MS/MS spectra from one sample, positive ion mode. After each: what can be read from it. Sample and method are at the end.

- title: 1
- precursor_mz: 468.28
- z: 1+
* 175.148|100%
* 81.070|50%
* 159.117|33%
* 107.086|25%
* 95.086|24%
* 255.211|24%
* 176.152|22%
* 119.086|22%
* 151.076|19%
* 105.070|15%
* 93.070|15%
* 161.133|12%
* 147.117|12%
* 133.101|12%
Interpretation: By mass alone: 161.133 C12H17+, 159.117 C12H15+, 147.117 C11H15+, 119.086 C9H11+, 107.086 C8H11+, 105.070 C8H9+, 95.086 C7H11+, 93.070 C7H9+, 81.070 C6H9+. Elutes at 343 s.

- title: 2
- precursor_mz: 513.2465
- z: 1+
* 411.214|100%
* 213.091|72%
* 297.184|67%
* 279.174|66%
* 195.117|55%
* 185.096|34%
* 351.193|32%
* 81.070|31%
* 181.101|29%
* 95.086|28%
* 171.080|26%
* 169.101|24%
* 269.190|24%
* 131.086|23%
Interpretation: By mass alone: 169.101 C13H13+, 131.086 C10H11+, 95.086 C7H11+, 81.070 C6H9+. Elutes at 344 s.

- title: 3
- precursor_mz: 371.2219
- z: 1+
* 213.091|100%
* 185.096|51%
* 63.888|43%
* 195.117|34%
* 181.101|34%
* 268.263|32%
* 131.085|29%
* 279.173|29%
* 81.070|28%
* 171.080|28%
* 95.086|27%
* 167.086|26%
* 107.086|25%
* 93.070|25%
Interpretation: By mass alone: 131.085 C10H11+, 107.086 C8H11+, 95.086 C7H11+, 93.070 C7H9+, 81.070 C6H9+. Elutes at 344 s.

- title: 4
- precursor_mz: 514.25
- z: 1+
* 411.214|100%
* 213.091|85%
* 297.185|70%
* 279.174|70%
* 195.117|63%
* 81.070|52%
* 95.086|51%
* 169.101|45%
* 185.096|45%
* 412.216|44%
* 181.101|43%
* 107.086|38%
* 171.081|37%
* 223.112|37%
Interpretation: By mass alone: 107.086 C8H11+, 95.086 C7H11+, 81.070 C6H9+. Elutes at 344 s.

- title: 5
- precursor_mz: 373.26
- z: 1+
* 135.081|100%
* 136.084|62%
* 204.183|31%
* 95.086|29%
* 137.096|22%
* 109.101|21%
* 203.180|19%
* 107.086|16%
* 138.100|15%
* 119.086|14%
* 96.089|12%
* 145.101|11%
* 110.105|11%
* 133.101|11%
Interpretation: By mass alone: 145.101 C11H13+, 137.096 C9H13O+, 135.081 C9H11O+, 119.086 C9H11+, 109.101 C8H13+, 107.086 C8H11+, 95.086 C7H11+. Elutes at 346 s.

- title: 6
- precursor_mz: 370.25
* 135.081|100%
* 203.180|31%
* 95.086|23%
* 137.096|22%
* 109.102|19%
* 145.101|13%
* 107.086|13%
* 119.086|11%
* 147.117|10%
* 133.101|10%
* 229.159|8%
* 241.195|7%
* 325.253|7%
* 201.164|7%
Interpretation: By mass alone: 147.117 C11H15+, 145.101 C11H13+, 137.096 C9H13O+, 135.081 C9H11O+, 119.086 C9H11+, 109.102 C8H13+, 107.086 C8H11+, 95.086 C7H11+. Elutes at 347 s.

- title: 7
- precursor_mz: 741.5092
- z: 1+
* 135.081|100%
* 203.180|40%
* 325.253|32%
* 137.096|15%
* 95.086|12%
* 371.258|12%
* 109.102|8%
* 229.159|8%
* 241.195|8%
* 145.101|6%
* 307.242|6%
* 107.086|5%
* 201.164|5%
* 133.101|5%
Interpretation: By mass alone: 145.101 C11H13+, 137.096 C9H13O+, 135.081 C9H11O+, 109.102 C8H13+, 107.086 C8H11+, 95.086 C7H11+. Elutes at 347 s.

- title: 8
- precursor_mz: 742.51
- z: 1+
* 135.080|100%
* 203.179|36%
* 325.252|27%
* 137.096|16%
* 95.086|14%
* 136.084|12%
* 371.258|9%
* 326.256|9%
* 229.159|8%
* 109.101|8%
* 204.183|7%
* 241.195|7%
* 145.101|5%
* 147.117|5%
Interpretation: By mass alone: 147.117 C11H15+, 145.101 C11H13+, 137.096 C9H13O+, 135.080 C9H11O+, 109.101 C8H13+, 95.086 C7H11+. Elutes at 347 s.

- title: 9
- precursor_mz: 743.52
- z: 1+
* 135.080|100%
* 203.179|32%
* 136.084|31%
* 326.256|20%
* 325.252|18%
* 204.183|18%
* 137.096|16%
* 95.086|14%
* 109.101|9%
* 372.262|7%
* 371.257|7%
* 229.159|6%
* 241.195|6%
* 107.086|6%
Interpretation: By mass alone: 137.096 C9H13O+, 135.080 C9H11O+, 109.101 C8H13+, 107.086 C8H11+, 95.086 C7H11+. Elutes at 347 s.

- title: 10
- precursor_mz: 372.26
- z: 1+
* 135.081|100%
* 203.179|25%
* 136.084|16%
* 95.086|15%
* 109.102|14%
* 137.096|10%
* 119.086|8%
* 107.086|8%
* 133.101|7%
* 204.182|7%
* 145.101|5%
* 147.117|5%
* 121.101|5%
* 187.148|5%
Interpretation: Best ion formula, uncertain: C24H35O3+. The selected precursor is its M+1 isotope peak. (p = 0.70). Elutes at 353 s.

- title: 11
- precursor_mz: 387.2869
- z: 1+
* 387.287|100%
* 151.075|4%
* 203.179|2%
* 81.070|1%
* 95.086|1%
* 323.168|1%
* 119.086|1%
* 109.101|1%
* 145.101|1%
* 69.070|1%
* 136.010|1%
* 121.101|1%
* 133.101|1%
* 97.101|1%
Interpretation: By mass alone: 119.086 C9H11+, 97.101 C7H13+, 95.086 C7H11+, 81.070 C6H9+, 69.070 C5H9+. Elutes at 356 s.

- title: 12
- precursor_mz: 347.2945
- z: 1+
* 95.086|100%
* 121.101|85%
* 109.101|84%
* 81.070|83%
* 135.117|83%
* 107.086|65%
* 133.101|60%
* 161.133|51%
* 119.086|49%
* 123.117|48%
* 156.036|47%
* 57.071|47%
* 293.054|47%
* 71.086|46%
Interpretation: By mass alone: 161.133 C12H17+, 135.117 C10H15+, 123.117 C9H15+, 119.086 C9H11+, 109.101 C8H13+, 107.086 C8H11+, 95.086 C7H11+, 81.070 C6H9+, 71.086 C5H11+. Elutes at 356 s.

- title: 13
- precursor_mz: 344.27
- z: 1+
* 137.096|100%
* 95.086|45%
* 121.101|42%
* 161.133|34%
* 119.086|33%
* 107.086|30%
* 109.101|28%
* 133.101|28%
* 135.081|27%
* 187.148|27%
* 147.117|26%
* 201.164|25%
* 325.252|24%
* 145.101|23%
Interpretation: By mass alone: 161.133 C12H17+, 147.117 C11H15+, 145.101 C11H13+, 137.096 C9H13O+, 135.081 C9H11O+, 119.086 C9H11+, 109.101 C8H13+, 107.086 C8H11+, 95.086 C7H11+. Elutes at 364 s.

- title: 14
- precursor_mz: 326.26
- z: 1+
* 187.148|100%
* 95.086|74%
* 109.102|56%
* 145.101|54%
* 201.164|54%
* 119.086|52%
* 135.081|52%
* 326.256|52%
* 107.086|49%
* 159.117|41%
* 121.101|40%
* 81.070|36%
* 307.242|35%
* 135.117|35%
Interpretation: By mass alone: 159.117 C12H15+, 145.101 C11H13+, 135.117 C10H15+, 119.086 C9H11+, 109.102 C8H13+, 107.086 C8H11+, 95.086 C7H11+, 81.070 C6H9+. Elutes at 364 s.

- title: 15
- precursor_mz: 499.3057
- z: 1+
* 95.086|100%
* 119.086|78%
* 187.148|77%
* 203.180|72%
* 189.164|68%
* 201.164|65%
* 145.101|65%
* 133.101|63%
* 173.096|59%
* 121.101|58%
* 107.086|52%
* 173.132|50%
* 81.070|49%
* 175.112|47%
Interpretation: By mass alone: 145.101 C11H13+, 119.086 C9H11+, 107.086 C8H11+, 95.086 C7H11+, 81.070 C6H9+. Elutes at 366 s.

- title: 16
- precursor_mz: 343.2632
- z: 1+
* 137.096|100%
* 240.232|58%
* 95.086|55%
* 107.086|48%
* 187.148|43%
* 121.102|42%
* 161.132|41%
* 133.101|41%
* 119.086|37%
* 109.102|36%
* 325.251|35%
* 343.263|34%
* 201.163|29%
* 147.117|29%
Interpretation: By mass alone: 161.132 C12H17+, 147.117 C11H15+, 137.096 C9H13O+, 119.086 C9H11+, 109.102 C8H13+, 107.086 C8H11+, 95.086 C7H11+. Elutes at 366 s.

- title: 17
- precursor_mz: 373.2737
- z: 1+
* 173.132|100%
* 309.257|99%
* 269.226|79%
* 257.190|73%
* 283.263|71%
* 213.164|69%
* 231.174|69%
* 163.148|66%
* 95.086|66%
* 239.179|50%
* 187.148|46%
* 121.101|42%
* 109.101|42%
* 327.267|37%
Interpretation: By mass alone: 173.132 C13H17+, 163.148 C12H19+, 109.101 C8H13+, 95.086 C7H11+. Elutes at 375 s.

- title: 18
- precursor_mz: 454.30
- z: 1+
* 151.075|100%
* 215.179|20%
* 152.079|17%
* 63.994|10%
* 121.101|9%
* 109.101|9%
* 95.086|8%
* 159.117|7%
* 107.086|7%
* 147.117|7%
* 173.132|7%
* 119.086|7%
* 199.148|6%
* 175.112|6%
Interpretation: By mass alone: 173.132 C13H17+, 147.117 C11H15+, 119.086 C9H11+, 109.101 C8H13+, 107.086 C8H11+, 95.086 C7H11+. Elutes at 379 s.

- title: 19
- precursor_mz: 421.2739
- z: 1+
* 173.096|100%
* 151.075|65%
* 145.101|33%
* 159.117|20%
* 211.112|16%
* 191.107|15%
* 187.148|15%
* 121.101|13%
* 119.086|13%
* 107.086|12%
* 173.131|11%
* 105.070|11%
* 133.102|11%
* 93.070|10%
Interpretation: By mass alone: 159.117 C12H15+, 145.101 C11H13+, 119.086 C9H11+, 107.086 C8H11+, 105.070 C8H9+, 93.070 C7H9+. Elutes at 379 s.

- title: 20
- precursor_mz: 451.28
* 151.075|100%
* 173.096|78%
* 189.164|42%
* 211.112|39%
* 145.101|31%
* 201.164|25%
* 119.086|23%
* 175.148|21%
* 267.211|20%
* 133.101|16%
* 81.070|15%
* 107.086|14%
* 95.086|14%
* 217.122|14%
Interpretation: By mass alone: 145.101 C11H13+, 119.086 C9H11+, 107.086 C8H11+, 95.086 C7H11+, 81.070 C6H9+. Elutes at 380 s.

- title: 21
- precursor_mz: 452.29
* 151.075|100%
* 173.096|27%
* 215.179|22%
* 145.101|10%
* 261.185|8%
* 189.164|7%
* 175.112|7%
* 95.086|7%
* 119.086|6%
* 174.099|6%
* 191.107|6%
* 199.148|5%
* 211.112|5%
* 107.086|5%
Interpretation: By mass alone: 145.101 C11H13+, 119.086 C9H11+, 95.086 C7H11+. Elutes at 382 s.

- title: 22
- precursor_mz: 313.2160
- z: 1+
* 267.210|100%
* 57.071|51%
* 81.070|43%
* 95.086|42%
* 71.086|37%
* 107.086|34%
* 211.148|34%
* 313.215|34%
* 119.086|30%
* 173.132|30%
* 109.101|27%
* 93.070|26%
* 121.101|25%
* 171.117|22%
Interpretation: By mass alone: 171.117 C13H15+, 119.086 C9H11+, 109.101 C8H13+, 107.086 C8H11+, 95.086 C7H11+, 93.070 C7H9+, 81.070 C6H9+, 71.086 C5H11+. Elutes at 383 s.

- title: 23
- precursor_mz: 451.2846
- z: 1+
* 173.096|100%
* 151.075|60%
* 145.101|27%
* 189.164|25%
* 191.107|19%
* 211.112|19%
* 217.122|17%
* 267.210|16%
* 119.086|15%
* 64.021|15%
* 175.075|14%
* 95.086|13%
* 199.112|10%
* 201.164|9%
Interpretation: By mass alone: 145.101 C11H13+, 119.086 C9H11+, 95.086 C7H11+. Elutes at 383 s.

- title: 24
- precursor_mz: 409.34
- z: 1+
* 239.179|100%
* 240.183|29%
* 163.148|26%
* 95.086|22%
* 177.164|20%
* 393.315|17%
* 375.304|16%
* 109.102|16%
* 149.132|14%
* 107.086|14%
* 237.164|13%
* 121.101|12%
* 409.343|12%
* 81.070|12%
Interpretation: By mass alone: 163.148 C12H19+, 149.132 C11H17+, 109.102 C8H13+, 107.086 C8H11+, 95.086 C7H11+, 81.070 C6H9+. Elutes at 387 s.

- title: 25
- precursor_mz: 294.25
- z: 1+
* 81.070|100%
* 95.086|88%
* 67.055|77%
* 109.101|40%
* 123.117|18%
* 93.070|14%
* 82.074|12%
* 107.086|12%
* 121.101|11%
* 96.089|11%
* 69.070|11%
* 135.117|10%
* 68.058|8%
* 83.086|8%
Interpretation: Best ion formula, uncertain: C19H33O2+. The selected precursor is its M+1 isotope peak. (p = 0.56). Elutes at 398 s.

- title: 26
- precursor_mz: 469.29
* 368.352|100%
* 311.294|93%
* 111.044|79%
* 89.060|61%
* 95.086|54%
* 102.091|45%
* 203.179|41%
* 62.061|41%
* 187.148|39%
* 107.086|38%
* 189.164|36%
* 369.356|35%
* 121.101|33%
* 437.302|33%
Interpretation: By mass alone: 111.044 C6H7O2+, 107.086 C8H11+, 102.091 C5H12NO+, 95.086 C7H11+, 89.060 C4H9O2+, 62.061 C2H8NO+. Commonly read as 89.060 (polyethylene glycol unit), though other structures fit. Elutes at 401 s.

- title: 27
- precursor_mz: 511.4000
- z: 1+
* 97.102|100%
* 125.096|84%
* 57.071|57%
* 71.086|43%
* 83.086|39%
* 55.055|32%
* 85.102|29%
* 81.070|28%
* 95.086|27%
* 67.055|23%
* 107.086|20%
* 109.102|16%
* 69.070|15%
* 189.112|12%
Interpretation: By mass alone: 125.096 C8H13O+, 109.102 C8H13+, 107.086 C8H11+, 97.102 C7H13+, 95.086 C7H11+, 85.102 C6H13+, 83.086 C6H11+, 81.070 C6H9+, 71.086 C5H11+, 69.070 C5H9+, 67.055 C5H7+. Elutes at 435 s.

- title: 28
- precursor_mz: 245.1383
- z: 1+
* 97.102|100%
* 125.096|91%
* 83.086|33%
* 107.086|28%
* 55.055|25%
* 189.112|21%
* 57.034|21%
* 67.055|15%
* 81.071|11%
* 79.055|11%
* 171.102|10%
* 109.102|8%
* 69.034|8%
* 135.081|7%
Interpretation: By mass alone: 171.102 C9H15O3+, 125.096 C8H13O+, 109.102 C8H13+, 107.086 C8H11+, 97.102 C7H13+, 83.086 C6H11+, 81.071 C6H9+, 79.055 C6H7+. Elutes at 435 s.

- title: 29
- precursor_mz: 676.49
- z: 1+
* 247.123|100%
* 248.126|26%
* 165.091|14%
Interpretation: No annotation. Elutes at 452 s.

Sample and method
Sample origin: Euphorbiaceae
Mass spectrometer: Q-Exactive Plus
Preparation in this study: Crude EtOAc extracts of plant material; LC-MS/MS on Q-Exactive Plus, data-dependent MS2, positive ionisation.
Method: Q-Exactive Plus, ddMS2, positive mode
Setting: New Caledonia
Extract: ethyl acetate
Material: plant crude extract
Study: New Caledonian Euphorbiaceae part2
Accession: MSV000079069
